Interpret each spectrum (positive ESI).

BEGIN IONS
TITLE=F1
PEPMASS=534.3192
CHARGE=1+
86.0966 17 C5H12N+
104.1071 60 C5H14NO+
124.9999 6 C2H6O4P+
184.0736 100 C5H15NO4P+
190.1233 5 C12H16NO+
218.1180 11 C13H16NO2+
250.1442 4
268.1543 3
516.3105 5 C26H47NO7P+ (loss of H2O)
534.3190 24 C26H49NO8P+ (precursor)
END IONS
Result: Likely the lipid PC 18:2 (C26H48NO8P, [M+H]+). tR 263 s.

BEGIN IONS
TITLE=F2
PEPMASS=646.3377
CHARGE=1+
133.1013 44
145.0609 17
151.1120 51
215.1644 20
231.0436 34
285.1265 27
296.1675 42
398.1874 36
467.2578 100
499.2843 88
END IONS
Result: Small ions: 151.1120 C10H15O+, 145.0609 C5H9N2O3+, 133.1013 C10H13+. Tentative formulas, best first: C30H52N3O10S+, score 0.10. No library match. tR 258 s.

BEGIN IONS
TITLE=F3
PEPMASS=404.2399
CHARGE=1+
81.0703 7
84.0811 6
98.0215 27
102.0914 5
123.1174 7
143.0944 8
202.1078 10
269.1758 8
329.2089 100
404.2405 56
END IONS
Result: Mass differences fit C2H5NO2 to 329.2089. Small ions: 123.1174 C9H15+, 84.0811 C5H10N+, 81.0703 C6H9+. No confident formula. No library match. tR 268 s.

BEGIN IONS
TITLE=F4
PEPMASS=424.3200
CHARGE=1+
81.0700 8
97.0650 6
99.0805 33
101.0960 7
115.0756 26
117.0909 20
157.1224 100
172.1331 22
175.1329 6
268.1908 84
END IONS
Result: Small ions: 157.1224 C9H17O2+, 115.0756 C6H11O2+, 99.0805 C6H11O+, 97.0650 C6H9O+, 81.0700 C6H9+. No confident formula. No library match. tR 270 s.

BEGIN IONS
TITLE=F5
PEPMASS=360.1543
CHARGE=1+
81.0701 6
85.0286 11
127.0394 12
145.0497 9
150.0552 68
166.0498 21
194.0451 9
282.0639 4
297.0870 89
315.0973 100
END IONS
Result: Mass differences fit C2H7N to 315.0973. Small ions: 127.0394 C6H7O3+, 85.0286 C4H5O2+, 81.0701 C6H9+. Tentative formulas, best first: C14H28NNaO6P+, score 0.31; C18H22N3O5+, score 0.11. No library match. tR 261 s.

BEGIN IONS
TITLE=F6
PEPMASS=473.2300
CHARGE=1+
148.9975 54 C2H7NaO4P+
347.2195 100 C19H32NaO4+
473.2274 32 C21H39NaO8P+ (precursor)
END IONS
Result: Ion formula probably C21H39NaO8P+. tR 271 s.
Possible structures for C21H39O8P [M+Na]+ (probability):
  CCC=CCCCCCCCC(=O)OC(COC(=O)CCC)COP(=O)(O)OCC (0.10)
  something else (0.90)

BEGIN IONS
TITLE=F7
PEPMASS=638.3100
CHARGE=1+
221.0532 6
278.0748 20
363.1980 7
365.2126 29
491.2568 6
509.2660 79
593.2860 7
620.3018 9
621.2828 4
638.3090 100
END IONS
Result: Mass differences fit H2O to 620.3018, C5H7NO3 to 509.2660. Tentative formulas, best first: C31H48N3O9S+, score 0.38. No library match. tR 267 s.

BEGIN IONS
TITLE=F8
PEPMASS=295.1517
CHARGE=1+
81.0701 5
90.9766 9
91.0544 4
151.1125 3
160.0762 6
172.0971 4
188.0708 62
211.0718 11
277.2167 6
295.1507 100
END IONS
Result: Ion formula probably C14H24NaO5+. This ion alone may not settle the call. tR 270 s.

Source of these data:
Organism: Zea mays, Bacillus subtilis
MS platform: Q-Exactive
Preparation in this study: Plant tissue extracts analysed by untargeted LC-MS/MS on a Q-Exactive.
Time: time point T4
Material: sprout
Project: Corn Time Laps II
Accession: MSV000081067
